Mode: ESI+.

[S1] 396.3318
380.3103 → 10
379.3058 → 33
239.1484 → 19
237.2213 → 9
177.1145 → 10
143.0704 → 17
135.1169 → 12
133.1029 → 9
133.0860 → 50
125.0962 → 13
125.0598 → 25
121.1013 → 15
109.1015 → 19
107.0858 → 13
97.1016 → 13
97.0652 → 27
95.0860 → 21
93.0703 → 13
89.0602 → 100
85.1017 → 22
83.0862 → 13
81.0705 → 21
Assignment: Ion formula probably C20H46NO6+. Estimated probability 0.59. Elutes at 5.3 min.
Candidates for C20H42O6 [M+NH4]+, with the chance of each: 2-[2-[2-[2-(2-decoxyethoxy)ethoxy]ethoxy]ethoxy]ethanol, CCCCCCCCCCOCCOCCOCCOCCOCCO 0.18 | CC(C)CCCCCCCOCCOCCOCCOCCOCCO 0.06 | CCCCCCCCCCC(O)COCCOCCOCCOCCO 0.03 | not listed 0.73
Peak formulas, by exact mass: 81.0705 = C6H9+ | 83.0862 = C6H11+ | 85.1017 = C6H13+ | 89.0602 = C4H9O2+ | 93.0703 = C7H9+ | 95.0860 = C7H11+ | 97.0652 = C6H9O+ | 97.1016 = C7H13+ | 107.0858 = C8H11+ | 109.1015 = C8H13+ | 125.0598 = C7H9O2+ | 135.1169 = C10H15+ | 143.0704 = C7H11O3+ | 239.1484 = C10H23O6+ | 379.3058 = C20H43O6+

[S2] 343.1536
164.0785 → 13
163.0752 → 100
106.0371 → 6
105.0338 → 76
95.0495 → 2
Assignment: [M+H]+ of C20H22O5; best candidate, uncertain: Di(propylene glycol) dibenzoate, CC(COCC(C)OC(=O)c1ccccc1)OC(=O)c1ccccc1. Likely class: Benzene and substituted derivatives. Estimated probability 0.61. Elutes at 5.3 min.
Candidates for C20H22O5 [M+H]+, with the chance of each: Di(propylene glycol) dibenzoate, CC(COCC(C)OC(=O)c1ccccc1)OC(=O)c1ccccc1 0.61 | 2-(2-benzoyloxypropoxy)propyl benzoate, CC(COC(=O)c1ccccc1)OCC(C)OC(=O)c1ccccc1 0.11 | 3-(3-benzoyloxypropoxy)propyl benzoate, O=C(OCCCOCCCOC(=O)c1ccccc1)c1ccccc1 0.10 | 2-(1-benzoyloxypropan-2-yloxy)propyl benzoate, CC(COC(=O)c1ccccc1)OC(C)COC(=O)c1ccccc1 0.09 | not listed 0.09
Peak formulas, by exact mass: 105.0338 = C7H5O+ | 163.0752 = C10H11O2+

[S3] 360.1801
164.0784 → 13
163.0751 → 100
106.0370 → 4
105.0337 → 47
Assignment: [M+NH4]+ of C20H22O5; best candidate, uncertain: Di(propylene glycol) dibenzoate, CC(COCC(C)OC(=O)c1ccccc1)OC(=O)c1ccccc1. Likely class: Benzene and substituted derivatives. Estimated probability 0.63. Elutes at 5.3 min.
Candidates for C20H22O5 [M+NH4]+, with the chance of each: Di(propylene glycol) dibenzoate, CC(COCC(C)OC(=O)c1ccccc1)OC(=O)c1ccccc1 0.63 | 2-(2-benzoyloxypropoxy)propyl benzoate, CC(COC(=O)c1ccccc1)OCC(C)OC(=O)c1ccccc1 0.14 | 2-(1-benzoyloxypropan-2-yloxy)propyl benzoate, CC(COC(=O)c1ccccc1)OC(C)COC(=O)c1ccccc1 0.06 | 3-(3-benzoyloxypropoxy)propyl benzoate, O=C(OCCCOCCCOC(=O)c1ccccc1)c1ccccc1 0.04 | not listed 0.13
Peak formulas, by exact mass: 105.0337 = C7H5O+ | 163.0751 = C10H11O2+

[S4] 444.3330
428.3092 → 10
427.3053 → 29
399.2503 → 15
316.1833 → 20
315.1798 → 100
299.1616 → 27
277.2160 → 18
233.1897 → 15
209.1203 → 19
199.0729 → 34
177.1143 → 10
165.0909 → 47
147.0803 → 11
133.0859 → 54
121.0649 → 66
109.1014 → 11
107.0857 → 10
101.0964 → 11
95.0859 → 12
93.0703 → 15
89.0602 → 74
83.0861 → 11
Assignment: Tentatively CC(C)(C)CC(C)(C)c1ccc(OCCOCCOCCOCCOCCO)cc1 or a related isomer (C24H42O6, [M+NH4]+). Likely class: Benzene and substituted derivatives. Estimated probability 0.52. Elutes at 5.3 min.
Candidates for C24H42O6 [M+NH4]+, with the chance of each: CC(C)(C)CC(C)(C)c1ccc(OCCOCCOCCOCCOCCO)cc1 0.35 | not listed 0.65
Peak formulas, by exact mass: 83.0861 = C6H11+ | 93.0703 = C7H9+ | 95.0859 = C7H11+ | 101.0964 = C6H13O+ | 107.0857 = C8H11+ | 109.1014 = C8H13+ | 121.0649 = C8H9O+ | 147.0803 = C10H11O+ | 165.0909 = C10H13O2+ | 209.1203 = C15H15N+• | 233.1897 = C16H25O+ | 315.1798 = C16H27O6+ | 427.3053 = C24H43O6+

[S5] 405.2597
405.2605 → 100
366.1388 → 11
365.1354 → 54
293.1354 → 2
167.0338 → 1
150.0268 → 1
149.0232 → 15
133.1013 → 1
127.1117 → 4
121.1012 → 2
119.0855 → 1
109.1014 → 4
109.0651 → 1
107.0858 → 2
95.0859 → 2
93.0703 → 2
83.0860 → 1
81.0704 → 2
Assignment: Ion formula probably C22H38NaO5+. This ion alone may not settle the call. Elutes at 5.3 min.

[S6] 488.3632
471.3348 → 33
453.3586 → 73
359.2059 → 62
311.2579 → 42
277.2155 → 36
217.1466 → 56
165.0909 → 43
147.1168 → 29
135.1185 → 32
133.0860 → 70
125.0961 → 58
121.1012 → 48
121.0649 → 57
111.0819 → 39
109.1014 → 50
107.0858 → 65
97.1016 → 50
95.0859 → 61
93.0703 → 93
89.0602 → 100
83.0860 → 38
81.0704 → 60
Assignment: Small ions: 147.1168 C11H15+, 121.0649 C8H9O+, 109.1014 C8H13+, 107.0858 C8H11+, 97.1016 C7H13+, 95.0859 C7H11+, 93.0703 C7H9+, 89.0602 C4H9O2+, 83.0860 C6H11+, 81.0704 C6H9+. Elutes at 5.3 min.

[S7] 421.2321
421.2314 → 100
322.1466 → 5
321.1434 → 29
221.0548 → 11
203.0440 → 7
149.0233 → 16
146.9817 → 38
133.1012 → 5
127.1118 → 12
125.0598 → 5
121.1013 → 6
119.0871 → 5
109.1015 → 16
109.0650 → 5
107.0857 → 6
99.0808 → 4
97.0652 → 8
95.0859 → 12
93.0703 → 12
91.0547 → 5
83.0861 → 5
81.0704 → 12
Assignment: [M+Na]+ of C18H39O7P; best candidate, uncertain: Tri(butoxyethyl)phosphate, CCCCOCCOP(=O)(OCCOCCCC)OCCOCCCC. Estimated probability 0.61. Elutes at 5.3 min.
Candidates for C18H39O7P [M+Na]+, with the chance of each: Tri(butoxyethyl)phosphate, CCCCOCCOP(=O)(OCCOCCCC)OCCOCCCC 0.61 | not listed 0.39
Peak formulas, by exact mass: 81.0704 = C6H9+ | 83.0861 = C6H11+ | 91.0547 = C7H7+ | 93.0703 = C7H9+ | 95.0859 = C7H11+ | 97.0652 = C6H9O+ | 99.0808 = C6H11O+ | 107.0857 = C8H11+ | 109.0650 = C7H9O+ | 109.1015 = C8H13+ | 125.0598 = C7H9O2+ | 127.1118 = C8H15O+ | 146.9817 = C2H5NaO4P+ | 203.0440 = C6H13NaO4P+ | 221.0548 = C6H15NaO5P+ | 321.1434 = C12H27NaO6P+ | 421.2314 = C18H39NaO7P+ (precursor)

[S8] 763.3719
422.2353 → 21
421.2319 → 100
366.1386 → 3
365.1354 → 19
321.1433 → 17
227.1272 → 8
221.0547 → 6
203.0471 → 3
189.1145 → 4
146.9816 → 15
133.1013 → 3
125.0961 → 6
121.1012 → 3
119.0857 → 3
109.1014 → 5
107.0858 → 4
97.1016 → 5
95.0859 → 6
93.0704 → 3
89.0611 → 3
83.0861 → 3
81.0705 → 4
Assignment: Small ions: 97.1016 C7H13+, 95.0859 C7H11+. Elutes at 5.4 min.

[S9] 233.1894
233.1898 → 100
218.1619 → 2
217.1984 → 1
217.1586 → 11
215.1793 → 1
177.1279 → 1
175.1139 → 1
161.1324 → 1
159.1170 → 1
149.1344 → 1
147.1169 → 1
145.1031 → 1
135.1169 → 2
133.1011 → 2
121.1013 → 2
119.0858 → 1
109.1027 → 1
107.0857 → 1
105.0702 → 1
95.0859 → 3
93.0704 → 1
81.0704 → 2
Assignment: Ion formula probably C16H25O+. Estimated probability 0.89. Elutes at 5.4 min.
Peak formulas, by exact mass: 81.0704 = C6H9+ | 93.0704 = C7H9+ | 95.0859 = C7H11+ | 105.0702 = C8H9+ | 107.0857 = C8H11+ | 119.0858 = C9H11+ | 135.1169 = C10H15+ | 147.1169 = C11H15+ | 159.1170 = C12H15+ | 161.1324 = C12H17+ | 177.1279 = C12H17O+ | 215.1793 = C16H23+ | 217.1586 = C15H21O+ | 233.1898 = C16H25O+ (precursor)

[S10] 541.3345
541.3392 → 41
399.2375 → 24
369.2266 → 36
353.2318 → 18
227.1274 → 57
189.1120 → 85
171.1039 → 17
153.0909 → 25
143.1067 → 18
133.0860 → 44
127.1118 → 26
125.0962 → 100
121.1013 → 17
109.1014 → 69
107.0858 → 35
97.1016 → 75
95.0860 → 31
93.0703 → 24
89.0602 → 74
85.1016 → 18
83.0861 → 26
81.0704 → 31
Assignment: Ion formula probably C29H49O9+. This ion alone may not settle the call. Estimated probability 0.87. Elutes at 5.4 min.
Peak formulas, by exact mass: 81.0704 = C6H9+ | 83.0861 = C6H11+ | 85.1016 = C6H13+ | 89.0602 = C4H9O2+ | 93.0703 = C7H9+ | 95.0860 = C7H11+ | 97.1016 = C7H13+ | 107.0858 = C8H11+ | 109.1014 = C8H13+ | 127.1118 = C8H15O+ | 143.1067 = C8H15O2+ | 189.1120 = C9H17O4+ | 227.1274 = C12H19O4+ | 353.2318 = C20H33O5+ | 369.2266 = C20H33O6+ | 399.2375 = C21H35O7+ | 541.3392 = C29H49O9+ (precursor)

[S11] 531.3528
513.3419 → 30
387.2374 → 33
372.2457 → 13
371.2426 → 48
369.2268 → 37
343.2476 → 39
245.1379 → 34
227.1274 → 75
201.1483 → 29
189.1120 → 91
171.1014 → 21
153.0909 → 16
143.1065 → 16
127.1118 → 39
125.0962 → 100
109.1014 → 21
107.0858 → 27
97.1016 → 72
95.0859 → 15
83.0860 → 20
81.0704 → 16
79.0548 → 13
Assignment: Ion formula probably C28H51O9+. Elutes at 5.4 min.
Peak formulas, by exact mass: 79.0548 = C6H7+ | 81.0704 = C6H9+ | 83.0860 = C6H11+ | 95.0859 = C7H11+ | 97.1016 = C7H13+ | 107.0858 = C8H11+ | 109.1014 = C8H13+ | 127.1118 = C8H15O+ | 143.1065 = C8H15O2+ | 171.1014 = C9H15O3+ | 189.1120 = C9H17O4+ | 201.1483 = C11H21O3+ | 227.1274 = C12H19O4+ | 245.1379 = C12H21O5+ | 343.2476 = C19H35O5+ | 369.2268 = C20H33O6+ | 371.2426 = C20H35O6+ | 387.2374 = C20H35O7+ | 513.3419 = C28H49O8+

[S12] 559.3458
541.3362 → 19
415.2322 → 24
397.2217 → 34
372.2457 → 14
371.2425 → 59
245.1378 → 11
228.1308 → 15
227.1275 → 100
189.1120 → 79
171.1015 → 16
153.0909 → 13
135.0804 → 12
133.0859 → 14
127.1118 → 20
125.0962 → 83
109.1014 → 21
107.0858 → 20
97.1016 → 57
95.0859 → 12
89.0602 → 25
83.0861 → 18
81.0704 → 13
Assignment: Ion formula probably C29H51O10+. Elutes at 5.4 min.
Peak formulas, by exact mass: 81.0704 = C6H9+ | 83.0861 = C6H11+ | 89.0602 = C4H9O2+ | 95.0859 = C7H11+ | 97.1016 = C7H13+ | 107.0858 = C8H11+ | 109.1014 = C8H13+ | 127.1118 = C8H15O+ | 171.1015 = C9H15O3+ | 189.1120 = C9H17O4+ | 227.1275 = C12H19O4+ | 245.1378 = C12H21O5+ | 371.2425 = C20H35O6+ | 397.2217 = C21H33O7+ | 415.2322 = C21H35O8+ | 541.3362 = C29H49O9+

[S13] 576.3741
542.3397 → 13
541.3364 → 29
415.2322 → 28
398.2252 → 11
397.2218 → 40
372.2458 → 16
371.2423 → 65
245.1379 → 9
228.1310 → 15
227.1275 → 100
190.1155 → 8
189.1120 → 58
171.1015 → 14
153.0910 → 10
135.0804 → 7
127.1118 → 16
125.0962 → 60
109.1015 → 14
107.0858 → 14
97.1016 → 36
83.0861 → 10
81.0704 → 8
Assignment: Ion formula probably C29H54NO10+. Elutes at 5.4 min.
Peak formulas, by exact mass: 81.0704 = C6H9+ | 83.0861 = C6H11+ | 97.1016 = C7H13+ | 107.0858 = C8H11+ | 109.1015 = C8H13+ | 127.1118 = C8H15O+ | 171.1015 = C9H15O3+ | 189.1120 = C9H17O4+ | 227.1275 = C12H19O4+ | 245.1379 = C12H21O5+ | 371.2423 = C20H35O6+ | 415.2322 = C21H35O8+ | 541.3364 = C29H49O9+

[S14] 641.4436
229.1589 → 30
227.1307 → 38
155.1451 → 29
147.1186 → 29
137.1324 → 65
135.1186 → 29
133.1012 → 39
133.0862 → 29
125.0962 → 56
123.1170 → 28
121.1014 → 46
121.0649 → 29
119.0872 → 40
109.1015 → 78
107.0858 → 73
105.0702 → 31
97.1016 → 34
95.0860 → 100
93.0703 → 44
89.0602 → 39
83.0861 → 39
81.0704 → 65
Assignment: Small ions: 137.1324 C10H17+, 123.1170 C9H15+, 121.0649 C8H9O+, 109.1015 C8H13+, 107.0858 C8H11+, 105.0702 C8H9+, 97.1016 C7H13+, 95.0860 C7H11+, 93.0703 C7H9+, 89.0602 C4H9O2+, 83.0861 C6H11+, 81.0704 C6H9+. Elutes at 5.4 min.

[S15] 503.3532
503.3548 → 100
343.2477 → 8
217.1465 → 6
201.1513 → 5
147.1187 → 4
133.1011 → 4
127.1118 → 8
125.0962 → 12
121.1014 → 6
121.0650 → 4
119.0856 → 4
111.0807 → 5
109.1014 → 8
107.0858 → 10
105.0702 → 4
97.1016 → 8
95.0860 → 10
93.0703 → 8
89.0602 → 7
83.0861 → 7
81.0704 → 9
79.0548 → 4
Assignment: Ion C25H52NaO8+, likely [M+Na]+ of C25H52O8; structure open. This ion alone may not settle the call. Estimated probability 0.72. Elutes at 5.4 min.
Peak formulas, by exact mass: 79.0548 = C6H7+ | 81.0704 = C6H9+ | 83.0861 = C6H11+ | 89.0602 = C4H9O2+ | 93.0703 = C7H9+ | 95.0860 = C7H11+ | 97.1016 = C7H13+ | 105.0702 = C8H9+ | 107.0858 = C8H11+ | 109.1014 = C8H13+ | 111.0807 = C7H11O+ | 119.0856 = C9H11+ | 121.0650 = C8H9O+ | 127.1118 = C8H15O+ | 503.3548 = C25H52NaO8+ (precursor)

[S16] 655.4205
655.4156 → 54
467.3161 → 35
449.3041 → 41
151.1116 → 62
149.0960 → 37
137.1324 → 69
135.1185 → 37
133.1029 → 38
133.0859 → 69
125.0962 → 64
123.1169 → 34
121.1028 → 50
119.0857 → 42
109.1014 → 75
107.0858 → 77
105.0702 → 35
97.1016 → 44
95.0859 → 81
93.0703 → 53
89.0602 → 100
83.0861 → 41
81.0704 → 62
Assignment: Small ions: 151.1116 C10H15O+, 137.1324 C10H17+, 123.1169 C9H15+, 119.0857 C9H11+, 109.1014 C8H13+, 107.0858 C8H11+, 105.0702 C8H9+, 97.1016 C7H13+, 95.0859 C7H11+, 93.0703 C7H9+, 89.0602 C4H9O2+, 83.0861 C6H11+, 81.0704 C6H9+. Elutes at 5.4 min.

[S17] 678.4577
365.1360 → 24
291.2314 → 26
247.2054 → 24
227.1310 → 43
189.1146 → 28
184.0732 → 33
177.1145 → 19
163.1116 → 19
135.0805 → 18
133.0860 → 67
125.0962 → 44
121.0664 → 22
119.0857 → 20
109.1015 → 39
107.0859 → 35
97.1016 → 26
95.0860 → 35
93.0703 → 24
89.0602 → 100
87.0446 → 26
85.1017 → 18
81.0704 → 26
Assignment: Formula candidates: C38H64NO9+ (score 0.65, explains 92%). Under C38H64NO9+: peaks explained: 291.2314 C19H31O2+, 247.2054 C17H27O+, 163.1116 C11H15O+, 119.0857 C9H11+, 109.1015 C8H13+, 107.0859 C8H11+, 97.1016 C7H13+, 95.0860 C7H11+, 93.0703 C7H9+, 87.0446 C4H7O2+, 85.1017 C6H13+, 81.0704 C6H9+. Elutes at 5.4 min.

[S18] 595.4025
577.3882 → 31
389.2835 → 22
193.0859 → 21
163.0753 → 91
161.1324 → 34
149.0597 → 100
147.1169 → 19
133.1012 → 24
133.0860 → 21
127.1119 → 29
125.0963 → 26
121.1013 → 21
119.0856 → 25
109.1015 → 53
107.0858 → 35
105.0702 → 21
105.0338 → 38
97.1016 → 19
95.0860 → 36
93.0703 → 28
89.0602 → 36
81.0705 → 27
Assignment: Formula candidates: C30H59O11+ (score 0.56, explains 91%). The first would be C30H58O11 as [M+H]+. Under C30H59O11+: assigned ions: 193.0859 C11H13O3+, 163.0753 C10H11O2+, 161.1324 C12H17+, 149.0597 C9H9O2+, 147.1169 C11H15+, 127.1119 C8H15O+, 119.0856 C9H11+, 109.1015 C8H13+, 107.0858 C8H11+, 105.0702 C8H9+, 105.0338 C7H5O+, 97.1016 C7H13+, 95.0860 C7H11+, 93.0703 C7H9+, 89.0602 C4H9O2+, 81.0705 C6H9+. Elutes at 5.4 min.

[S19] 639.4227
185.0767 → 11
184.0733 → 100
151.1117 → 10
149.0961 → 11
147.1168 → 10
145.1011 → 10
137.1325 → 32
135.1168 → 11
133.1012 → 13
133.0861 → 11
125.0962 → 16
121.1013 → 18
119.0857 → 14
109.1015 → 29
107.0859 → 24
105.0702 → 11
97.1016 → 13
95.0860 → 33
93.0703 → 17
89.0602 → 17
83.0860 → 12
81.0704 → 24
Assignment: Small ions: 151.1117 C10H15O+, 147.1168 C11H15+, 145.1011 C11H13+, 137.1325 C10H17+, 135.1168 C10H15+, 119.0857 C9H11+, 109.1015 C8H13+, 107.0859 C8H11+, 105.0702 C8H9+, 97.1016 C7H13+, 95.0860 C7H11+, 93.0703 C7H9+, 89.0602 C4H9O2+, 83.0860 C6H11+, 81.0704 C6H9+. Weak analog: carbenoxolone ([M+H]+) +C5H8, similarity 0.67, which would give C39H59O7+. Elutes at 5.4 min.

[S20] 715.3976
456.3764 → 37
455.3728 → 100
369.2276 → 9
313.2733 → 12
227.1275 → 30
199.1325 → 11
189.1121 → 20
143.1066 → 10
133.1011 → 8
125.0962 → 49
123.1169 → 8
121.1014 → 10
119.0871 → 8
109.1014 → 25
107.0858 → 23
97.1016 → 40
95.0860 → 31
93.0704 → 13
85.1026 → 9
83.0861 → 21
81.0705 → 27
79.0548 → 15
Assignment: Small ions: 143.1066 C8H15O2+, 123.1169 C9H15+, 109.1014 C8H13+, 107.0858 C8H11+, 97.1016 C7H13+, 95.0860 C7H11+, 93.0704 C7H9+, 83.0861 C6H11+, 81.0705 C6H9+, 79.0548 C6H7+. Formula candidates: C47H55O6+ (score 0.28, explains 94%). Elutes at 5.4 min.

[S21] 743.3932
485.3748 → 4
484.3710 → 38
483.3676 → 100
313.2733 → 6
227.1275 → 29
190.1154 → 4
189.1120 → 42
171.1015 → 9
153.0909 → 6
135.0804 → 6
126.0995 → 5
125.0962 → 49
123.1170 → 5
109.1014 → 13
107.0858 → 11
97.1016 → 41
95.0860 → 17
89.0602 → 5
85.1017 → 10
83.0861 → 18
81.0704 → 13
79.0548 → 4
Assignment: A weak lead: PI 25:1;O2, C34H63O15P, [M+H]+. A better scan would help confirm this. Estimated probability 0.56. Elutes at 5.4 min.
Peak formulas, by exact mass: 79.0548 = C6H7+ | 81.0704 = C6H9+ | 83.0861 = C6H11+ | 85.1017 = C6H13+ | 89.0602 = C4H9O2+ | 95.0860 = C7H11+ | 97.1016 = C7H13+ | 107.0858 = C8H11+ | 109.1014 = C8H13+ | 123.1170 = C9H15+ | 171.1015 = C9H15O3+ | 189.1120 = C9H17O4+ | 227.1275 = C12H19O4+ | 313.2733 = C19H37O3+ | 483.3676 = C28H51O6+

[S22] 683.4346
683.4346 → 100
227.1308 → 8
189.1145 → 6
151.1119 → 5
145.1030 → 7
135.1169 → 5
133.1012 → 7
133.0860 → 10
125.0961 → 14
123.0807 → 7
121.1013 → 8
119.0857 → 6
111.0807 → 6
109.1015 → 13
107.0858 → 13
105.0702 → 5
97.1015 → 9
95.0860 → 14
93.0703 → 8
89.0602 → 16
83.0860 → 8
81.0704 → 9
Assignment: Tentatively CCCCCCCCCc1ccc(OCCOCCOCCOCCOCCOCCOCCOCCOCCOCCO)cc1 or a related isomer (C35H64O11, [M+Na]+). This ion alone may not settle the call. Estimated probability 0.51. Elutes at 5.4 min.
Peak formulas, by exact mass: 81.0704 = C6H9+ | 83.0860 = C6H11+ | 89.0602 = C4H9O2+ | 93.0703 = C7H9+ | 95.0860 = C7H11+ | 97.1015 = C7H13+ | 105.0702 = C8H9+ | 107.0858 = C8H11+ | 109.1015 = C8H13+ | 111.0807 = C7H11O+ | 119.0857 = C9H11+ | 135.1169 = C10H15+ | 151.1119 = C10H15O+ | 683.4346 = C35H64NaO11+ (precursor)

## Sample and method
Listed for the study as a whole: Homo sapiens, environmental samples
Instrument: Orbitrap (Q-Exactive)
Preparation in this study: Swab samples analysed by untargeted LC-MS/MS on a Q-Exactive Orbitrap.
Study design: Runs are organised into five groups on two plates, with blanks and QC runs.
Sample metadata: material: swab
